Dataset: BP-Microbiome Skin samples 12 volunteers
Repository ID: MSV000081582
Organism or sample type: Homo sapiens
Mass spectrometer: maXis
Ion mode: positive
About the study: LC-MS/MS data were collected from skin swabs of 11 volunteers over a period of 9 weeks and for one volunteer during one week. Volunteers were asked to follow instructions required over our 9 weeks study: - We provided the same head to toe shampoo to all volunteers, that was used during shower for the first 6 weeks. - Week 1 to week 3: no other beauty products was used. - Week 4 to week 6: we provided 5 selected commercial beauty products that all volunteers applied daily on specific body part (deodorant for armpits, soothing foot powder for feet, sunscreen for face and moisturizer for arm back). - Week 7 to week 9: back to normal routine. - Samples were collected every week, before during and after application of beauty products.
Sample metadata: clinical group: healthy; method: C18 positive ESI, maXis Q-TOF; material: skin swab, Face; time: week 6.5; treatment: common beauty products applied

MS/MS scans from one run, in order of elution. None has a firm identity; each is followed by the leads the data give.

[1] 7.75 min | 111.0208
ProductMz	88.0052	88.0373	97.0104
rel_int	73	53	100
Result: Best ion formula, uncertain: C2H8O3P+. This scan alone may not settle the call. Some main peaks are unassigned, so the spectrum may be mixed.

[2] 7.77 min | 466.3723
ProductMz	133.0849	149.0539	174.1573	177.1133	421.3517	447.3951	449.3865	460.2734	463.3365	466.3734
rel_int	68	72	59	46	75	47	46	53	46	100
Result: Mass differences fit CH3NO to 421.3517.

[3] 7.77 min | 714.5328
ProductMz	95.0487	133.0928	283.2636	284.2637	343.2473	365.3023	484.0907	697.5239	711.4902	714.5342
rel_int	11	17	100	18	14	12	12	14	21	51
label	C6H7O+	-	C18H35O2+	-	C19H35O5+	C23H41O3+	-	-	-	precursor
Result: [M+NH4]+ of C36H72O12; a weak lead is CCCCCCCCCCCCCCCC(=O)OCCOCCOCCOCCOCCOCCOCCOCCOCCOCCO or something close to it. This scan alone may not settle the call.
Chance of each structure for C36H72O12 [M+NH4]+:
  0.64 CCCCCCCCCCCCCCCC(=O)OCCOCCOCCOCCOCCOCCOCCOCCOCCOCCO
  0.36 not listed
